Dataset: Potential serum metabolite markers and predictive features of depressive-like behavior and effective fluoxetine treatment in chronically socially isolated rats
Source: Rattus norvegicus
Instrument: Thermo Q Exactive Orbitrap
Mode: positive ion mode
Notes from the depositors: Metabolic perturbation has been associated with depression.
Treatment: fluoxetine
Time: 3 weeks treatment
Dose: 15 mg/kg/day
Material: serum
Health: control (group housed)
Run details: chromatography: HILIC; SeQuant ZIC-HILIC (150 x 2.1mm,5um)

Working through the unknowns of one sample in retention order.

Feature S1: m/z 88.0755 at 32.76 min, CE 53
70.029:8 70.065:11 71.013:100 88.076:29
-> Ion formula C4H10NO+; adduct and structure open. A better scan would help confirm this. Much of the strong signal is not assigned to this ion. The spectrum may be mixed.

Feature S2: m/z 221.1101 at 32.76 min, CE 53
71.991:63[C2H2NS+] 79.925:28 87.104:27 90.038:54[C3H8NS+] 104.142:29 221.112:100[C12H17N2S+ precursor]
-> Likely Xylazine, Cc1cccc(C)c1NC1=NCCCS1 (C12H16N2S, [M+H]+). Likely class: Benzene and substituted derivatives.
Candidates for C12H16N2S [M+H]+, with the chance of each: 71% Xylazine, Cc1cccc(C)c1NC1=NCCCS1; 3% N-(3,5-dimethylphenyl)-5,6-dihydro-4H-1,3-thiazin-2-amine, Cc1cc(C)cc(NC2=NCCCS2)c1; 3% N-(2,5-dimethylphenyl)-5,6-dihydro-4H-1,3-thiazin-2-amine, Cc1ccc(C)c(NC2=NCCCS2)c1; 23% none of these

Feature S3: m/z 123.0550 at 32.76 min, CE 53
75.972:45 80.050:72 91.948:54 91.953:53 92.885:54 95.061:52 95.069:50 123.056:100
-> Tentative composition C6H7N2O+. The spectrum may be mixed.

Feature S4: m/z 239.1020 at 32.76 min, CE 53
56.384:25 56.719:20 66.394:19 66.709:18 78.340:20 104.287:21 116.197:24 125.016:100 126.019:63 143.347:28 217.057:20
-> Ion formula C13H17ClNO+; adduct and structure open. The selected precursor is its M+1 isotope peak.

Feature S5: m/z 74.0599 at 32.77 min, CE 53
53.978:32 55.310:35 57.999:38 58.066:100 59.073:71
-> Ion formula C3H8NO+; adduct and structure open. The spectrum may be mixed.

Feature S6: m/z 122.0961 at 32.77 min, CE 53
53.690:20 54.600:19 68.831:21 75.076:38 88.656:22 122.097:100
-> Tentative composition C8H12N+. A better scan would help confirm this. Much of the strong signal is not assigned to this ion.

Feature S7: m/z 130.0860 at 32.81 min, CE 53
57.071:48[C4H9+] 71.013:78[C3H3O2+] 84.081:48[C5H10N+] 84.100:46 88.040:71[C3H6NO2+] 91.949:100
-> Ion formula C6H12NO2+; adduct and structure open. A better scan would help confirm this.

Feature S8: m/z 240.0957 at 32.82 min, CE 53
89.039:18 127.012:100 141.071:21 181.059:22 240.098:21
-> Ion formula C13H17ClNO+; adduct and structure open. The selected precursor is its M+2 isotope peak.

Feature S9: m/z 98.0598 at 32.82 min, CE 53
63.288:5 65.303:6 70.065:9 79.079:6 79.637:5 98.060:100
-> Ion formula C5H8NO+; adduct and structure open. A better scan would help confirm this.

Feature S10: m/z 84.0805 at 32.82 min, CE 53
56.050:100[C3H6N+] 79.092:29 84.081:31[C5H10N+ precursor]
-> Ion formula C5H10N+; adduct and structure open. A better scan would help confirm this. The spectrum may be mixed.

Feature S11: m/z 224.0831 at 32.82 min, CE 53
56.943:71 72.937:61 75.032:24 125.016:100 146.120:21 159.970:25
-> Tentative composition C12H15ClNO+. Much of the strong signal is not assigned to this ion.

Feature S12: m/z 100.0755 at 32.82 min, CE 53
58.029:15[C2H4NO+] 60.045:100[C2H6NO+] 74.178:9 74.614:9 76.668:10 81.749:9 90.038:10
-> Ion formula C5H10NO+; adduct and structure open.

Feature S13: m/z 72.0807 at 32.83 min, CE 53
55.055:98[C4H7+] 55.935:14 57.058:40 64.315:14 68.175:16 72.081:100[C4H10N+ precursor]
-> C4H10N+; most likely C4H9N as [M+H]+. No structure assigned.
Candidates for C4H9N [M+H]+, with the chance of each: 26% Pyrrolidine, C1CCNC1; 4% N-methylprop-1-en-2-amine, C=C(C)NC; 70% none of these

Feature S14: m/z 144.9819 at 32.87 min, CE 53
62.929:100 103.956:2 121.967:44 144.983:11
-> Likely inorganic or metal-containing ion.

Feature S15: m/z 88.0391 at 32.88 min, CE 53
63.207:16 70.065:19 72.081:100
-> Tentative composition C3H6NO2+. Much of the strong signal is not assigned to this ion.

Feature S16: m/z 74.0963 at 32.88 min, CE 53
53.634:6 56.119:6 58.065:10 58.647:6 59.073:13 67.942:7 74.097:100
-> C4H12N+; most likely C4H11N as [M+H]+. No structure assigned.

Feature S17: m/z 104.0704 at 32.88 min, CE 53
58.066:76[C3H8N+] 59.074:7 60.081:100[C3H10N+] 104.071:9[C4H10NO2+ precursor]
-> C4H10NO2+; most likely C4H9NO2 as [M+H]+. No structure assigned. The spectrum may be mixed.

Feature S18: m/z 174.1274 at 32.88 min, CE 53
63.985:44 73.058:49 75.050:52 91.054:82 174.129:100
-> Ion formula C12H16N+; adduct and structure open.

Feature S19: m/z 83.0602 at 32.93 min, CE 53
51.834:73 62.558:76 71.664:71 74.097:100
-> Ion formula C4H7N2+; adduct and structure open. A better scan would help confirm this. Much of the strong signal is not assigned to this ion.

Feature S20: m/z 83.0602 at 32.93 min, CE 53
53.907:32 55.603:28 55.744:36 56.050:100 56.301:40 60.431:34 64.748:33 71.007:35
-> C4H7N2+; most likely C4H6N2 as [M+H]+. No structure assigned. Much of the strong signal is not assigned to this ion.

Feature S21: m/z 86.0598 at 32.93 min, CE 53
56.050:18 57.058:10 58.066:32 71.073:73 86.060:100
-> C4H8NO+; most likely C4H7NO as [M+H]+. No structure assigned.

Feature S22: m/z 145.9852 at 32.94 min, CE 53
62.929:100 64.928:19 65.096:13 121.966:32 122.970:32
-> Likely inorganic or metal-containing ion.
